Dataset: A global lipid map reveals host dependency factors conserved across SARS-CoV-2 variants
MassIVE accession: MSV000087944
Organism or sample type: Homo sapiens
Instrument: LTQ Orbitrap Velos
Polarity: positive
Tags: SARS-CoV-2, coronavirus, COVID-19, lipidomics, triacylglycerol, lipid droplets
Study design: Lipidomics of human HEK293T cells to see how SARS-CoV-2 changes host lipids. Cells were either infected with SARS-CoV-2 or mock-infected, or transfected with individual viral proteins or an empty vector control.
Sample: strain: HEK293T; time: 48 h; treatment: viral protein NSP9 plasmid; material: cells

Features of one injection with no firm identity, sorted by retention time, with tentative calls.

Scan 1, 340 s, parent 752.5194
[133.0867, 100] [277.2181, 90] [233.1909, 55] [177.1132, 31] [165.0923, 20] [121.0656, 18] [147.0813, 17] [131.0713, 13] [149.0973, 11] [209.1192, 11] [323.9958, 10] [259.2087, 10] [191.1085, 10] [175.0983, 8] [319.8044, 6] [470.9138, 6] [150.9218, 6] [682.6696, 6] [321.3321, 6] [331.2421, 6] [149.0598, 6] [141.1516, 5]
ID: [M+NH4]+ of C38H70O13; a weak lead is CC(C)(C)CC(C)(C)c1ccc(OCCOCCOCCOCCOCCOCCOCCOCCOCCOCCOCCOCCO)cc1 or something close to it. Confidence 0.51.
Peak assignments: 121.0656 C8H9O+; 131.0713 C6H11O3+; 133.0867 C6H13O3+; 147.0813 C10H11O+; 149.0598 C9H9O2+; 149.0973 C10H13O+; 165.0923 C10H13O2+; 175.0983 C8H15O4+; 177.1132 C8H17O4+; 191.1085 C12H15O2+; 209.1192 C12H17O3+; 233.1909 C16H25O+; 277.2181 C18H29O2+
Chance of each structure for C38H70O13 [M+NH4]+: CC(C)(C)CC(C)(C)c1ccc(OCCOCCOCCOCCOCCOCCOCCOCCOCCOCCOCCOCCO)cc1 0.42; CCCCCCCCc1ccc(OCCOCCOCCOCCOCCOCCOCCOCCOCCOCCOCCOCCO)cc1 0.17; something else 0.41

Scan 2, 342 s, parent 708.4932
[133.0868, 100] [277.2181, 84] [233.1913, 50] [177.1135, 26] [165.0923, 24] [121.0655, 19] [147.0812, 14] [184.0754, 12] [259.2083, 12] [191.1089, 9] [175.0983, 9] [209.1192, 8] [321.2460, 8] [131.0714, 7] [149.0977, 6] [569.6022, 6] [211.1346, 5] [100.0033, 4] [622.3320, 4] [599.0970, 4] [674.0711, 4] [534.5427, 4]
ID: C36H70NO12+; most likely C36H66O12 as [M+NH4]+. No structure assigned. Confidence 0.89.
Peak assignments: 121.0655 C8H9O+; 131.0714 C6H11O3+; 133.0868 C6H13O3+; 147.0812 C10H11O+; 149.0977 C10H13O+; 165.0923 C10H13O2+; 175.0983 C8H15O4+; 177.1135 C8H17O4+; 209.1192 C12H17O3+; 211.1346 C12H19O3+; 233.1913 C16H25O+; 277.2181 C18H29O2+
Chance of each structure for C36H66O12 [M+NH4]+: Octoxynol-11, CC(C)(C)CC(C)(C)c1ccc(OCCOCCOCCOCCOCCOCCOCCOCCOCCOCCOCCO)cc1 0.44; CCCCCCCCc1ccc(OCCOCCOCCOCCOCCOCCOCCOCCOCCOCCOCCO)cc1 0.20; something else 0.36

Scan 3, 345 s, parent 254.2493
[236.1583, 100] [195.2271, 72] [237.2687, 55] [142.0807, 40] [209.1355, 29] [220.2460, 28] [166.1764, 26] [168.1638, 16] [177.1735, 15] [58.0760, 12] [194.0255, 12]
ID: Composition C16H32NO+; not identified further. This scan alone may not settle the call. Much of the strong signal is not assigned to this ion.

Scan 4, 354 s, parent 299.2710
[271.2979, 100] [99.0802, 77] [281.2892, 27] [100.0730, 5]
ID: Composition C17H35N2O2+; not identified further. This scan alone may not settle the call. Much of the strong signal is not assigned to this ion.

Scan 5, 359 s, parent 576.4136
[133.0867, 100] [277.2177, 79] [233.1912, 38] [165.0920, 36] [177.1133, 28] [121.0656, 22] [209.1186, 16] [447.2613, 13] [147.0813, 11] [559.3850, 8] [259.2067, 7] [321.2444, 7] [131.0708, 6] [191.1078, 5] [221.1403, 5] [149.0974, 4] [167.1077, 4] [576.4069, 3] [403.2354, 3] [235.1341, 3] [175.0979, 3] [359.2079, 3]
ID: Tentatively Anapoe-X-114, CC(C)(C)CC(C)(C)c1ccc(OCCOCCOCCOCCOCCOCCOCCOCCO)cc1 (C30H54O9, [M+NH4]+). Likely class: Benzene and substituted derivatives. Confidence 0.61.
Peak assignments: 121.0656 C8H9O+; 131.0708 C6H11O3+; 133.0867 C6H13O3+; 147.0813 C10H11O+; 149.0974 C10H13O+; 165.0920 C10H13O2+; 177.1133 C8H17O4+; 191.1078 C12H15O2+; 209.1186 C12H17O3+; 221.1403 C10H21O5+; 233.1912 C16H25O+; 259.2067 C18H27O+; 277.2177 C18H29O2+; 447.2613 C22H39O9+
Chance of each structure for C30H54O9 [M+NH4]+: Anapoe-X-114, CC(C)(C)CC(C)(C)c1ccc(OCCOCCOCCOCCOCCOCCOCCOCCO)cc1 0.61; something else 0.39

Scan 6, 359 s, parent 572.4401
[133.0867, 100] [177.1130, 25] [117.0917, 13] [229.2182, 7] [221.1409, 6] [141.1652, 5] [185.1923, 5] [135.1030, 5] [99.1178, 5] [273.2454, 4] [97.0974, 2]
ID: [M+NH4]+ of C28H58O10; a weak lead is CCCCCCCCCCOCCOCCOCCOCCOCCOCCOCCOCCOCCO or something close to it. Likely class: Organooxygen compounds. Confidence 0.50.
Peak assignments: 99.1178 C7H15+; 117.0917 C6H13O2+; 133.0867 C6H13O3+; 135.1030 C6H15O3+; 141.1652 C10H21+; 177.1130 C8H17O4+; 229.2182 C14H29O2+
Chance of each structure for C28H58O10 [M+NH4]+: CCCCCCCCCCOCCOCCOCCOCCOCCOCCOCCOCCOCCO 0.50; CC(C)CCCCCCCOCCOCCOCCOCCOCCOCCOCCOCCOCCO 0.05; something else 0.45

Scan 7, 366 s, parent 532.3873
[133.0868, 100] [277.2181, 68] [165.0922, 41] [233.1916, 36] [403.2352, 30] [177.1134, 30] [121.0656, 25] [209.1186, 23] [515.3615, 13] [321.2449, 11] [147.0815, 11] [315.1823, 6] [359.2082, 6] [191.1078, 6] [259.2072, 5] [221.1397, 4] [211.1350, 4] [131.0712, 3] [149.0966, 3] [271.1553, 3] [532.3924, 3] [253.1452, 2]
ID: Likely CC(C)(C)CC(C)(C)c1ccc(OCCOCCOCCOCCOCCOCCOCCO)cc1 (C28H50O8, [M+NH4]+). Likely class: Benzene and substituted derivatives. Confidence 0.74.
Peak assignments: 121.0656 C8H9O+; 147.0815 C10H11O+; 165.0922 C10H13O2+; 191.1078 C12H15O2+; 209.1186 C12H17O3+; 233.1916 C16H25O+; 259.2072 C18H27O+; 277.2181 C18H29O2+; 315.1823 C16H27O6+; 359.2082 C18H31O7+; 403.2352 C20H35O8+; 515.3615 C28H51O8+; 532.3924 C28H54NO8+ (precursor)
Chance of each structure for C28H50O8 [M+NH4]+: CC(C)(C)CC(C)(C)c1ccc(OCCOCCOCCOCCOCCOCCOCCO)cc1 0.74; something else 0.26

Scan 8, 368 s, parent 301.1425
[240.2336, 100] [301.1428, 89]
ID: Best ion formula, uncertain: C16H22NaO4+.

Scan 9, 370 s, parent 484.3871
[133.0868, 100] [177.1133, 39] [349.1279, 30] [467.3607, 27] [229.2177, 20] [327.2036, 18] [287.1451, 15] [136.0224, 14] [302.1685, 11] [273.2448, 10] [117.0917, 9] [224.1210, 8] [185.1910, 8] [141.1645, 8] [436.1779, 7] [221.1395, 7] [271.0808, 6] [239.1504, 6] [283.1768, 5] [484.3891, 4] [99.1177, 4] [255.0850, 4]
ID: [M+NH4]+ of C24H50O8; a weak lead is CCCCCCCCCCOCCOCCOCCOCCOCCOCCOCCO or something close to it. Likely class: Organooxygen compounds. Confidence 0.53.
Peak assignments: 117.0917 C6H13O2+; 133.0868 C6H13O3+; 141.1645 C10H21+; 177.1133 C8H17O4+; 185.1910 C12H25O+; 221.1395 C10H21O5+; 229.2177 C14H29O2+; 239.1504 C10H23O6+; 283.1768 C12H27O7+; 327.2036 C14H31O8+; 467.3607 C24H51O8+; 484.3891 C24H54NO8+ (precursor)
Chance of each structure for C24H50O8 [M+NH4]+: CCCCCCCCCCOCCOCCOCCOCCOCCOCCOCCO 0.53; CC(C)CCCCCCCOCCOCCOCCOCCOCCOCCOCCO 0.04; something else 0.43

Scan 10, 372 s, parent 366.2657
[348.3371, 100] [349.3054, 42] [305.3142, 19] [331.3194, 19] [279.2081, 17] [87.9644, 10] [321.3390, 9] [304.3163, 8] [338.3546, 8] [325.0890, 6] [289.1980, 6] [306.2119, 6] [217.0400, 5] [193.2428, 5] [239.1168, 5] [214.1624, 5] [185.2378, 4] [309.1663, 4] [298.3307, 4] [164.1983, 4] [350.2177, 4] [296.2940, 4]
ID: Best ion formula, uncertain: C21H36NO4+. Much of the strong signal is not assigned to this ion.

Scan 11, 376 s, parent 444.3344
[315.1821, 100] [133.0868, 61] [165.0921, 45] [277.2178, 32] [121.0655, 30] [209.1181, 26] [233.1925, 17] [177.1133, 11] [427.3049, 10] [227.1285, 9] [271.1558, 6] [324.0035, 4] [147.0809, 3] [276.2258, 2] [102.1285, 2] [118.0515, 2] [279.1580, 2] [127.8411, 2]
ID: Likely CC(C)(C)CC(C)(C)c1ccc(OCCOCCOCCOCCOCCO)cc1 (C24H42O6, [M+NH4]+). Likely class: Benzene and substituted derivatives. Confidence 0.71.
Peak assignments: 121.0655 C8H9O+; 165.0921 C10H13O2+; 209.1181 C12H17O3+; 227.1285 C12H19O4+; 271.1558 C14H23O5+; 315.1821 C16H27O6+
Chance of each structure for C24H42O6 [M+NH4]+: CC(C)(C)CC(C)(C)c1ccc(OCCOCCOCCOCCOCCO)cc1 0.71; CCCCCC(C)(C)c1ccc(OCCOCCOCCOCCOCCO)cc1 0.04; something else 0.25

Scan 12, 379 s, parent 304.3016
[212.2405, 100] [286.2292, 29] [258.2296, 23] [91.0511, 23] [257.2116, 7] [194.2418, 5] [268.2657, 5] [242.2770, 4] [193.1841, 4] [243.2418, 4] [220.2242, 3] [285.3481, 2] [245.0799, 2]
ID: Best ion formula, uncertain: C21H38N+. Much of the strong signal is not assigned to this ion.

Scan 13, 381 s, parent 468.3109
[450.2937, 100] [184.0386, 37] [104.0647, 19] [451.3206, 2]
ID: Composition C22H47NO7P+; not identified further. This scan alone may not settle the call.

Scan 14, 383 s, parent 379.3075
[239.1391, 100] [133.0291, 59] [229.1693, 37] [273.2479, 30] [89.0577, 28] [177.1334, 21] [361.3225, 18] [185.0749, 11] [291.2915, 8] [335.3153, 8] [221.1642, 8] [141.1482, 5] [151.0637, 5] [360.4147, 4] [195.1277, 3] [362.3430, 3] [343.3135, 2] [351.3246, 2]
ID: Composition C20H43O6+; not identified further. This scan alone may not settle the call. Much of the strong signal is not assigned to this ion.

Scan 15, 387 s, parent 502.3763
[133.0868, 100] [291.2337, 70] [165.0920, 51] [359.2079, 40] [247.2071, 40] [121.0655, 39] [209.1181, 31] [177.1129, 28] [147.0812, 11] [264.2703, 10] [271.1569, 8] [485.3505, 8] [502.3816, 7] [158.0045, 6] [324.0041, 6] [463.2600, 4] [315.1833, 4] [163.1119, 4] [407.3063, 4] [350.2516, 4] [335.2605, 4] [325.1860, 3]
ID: [M+NH4]+ of C27H48O7; a weak lead is CCCCCCCCCc1ccc(OCCOCCOCCOCCOCCOCCO)cc1 or something close to it. Likely class: Benzene and substituted derivatives. Confidence 0.51.
Peak assignments: 121.0655 C8H9O+; 147.0812 C10H11O+; 163.1119 C11H15O+; 165.0920 C10H13O2+; 209.1181 C12H17O3+; 247.2071 C17H27O+; 264.2703 C18H34N+; 315.1833 C16H27O6+; 359.2079 C18H31O7+; 485.3505 C27H49O7+; 502.3816 C27H52NO7+ (precursor)
Chance of each structure for C27H48O7 [M+NH4]+: CCCCCCCCCc1ccc(OCCOCCOCCOCCOCCOCCO)cc1 0.37; CCCCCCC(C)(C)c1ccc(OCCOCCOCCOCCOCCOCCO)cc1 0.29; CCC(C)CCC(CC)c1ccc(OCCOCCOCCOCCOCCOCCO)cc1 0.04; something else 0.30
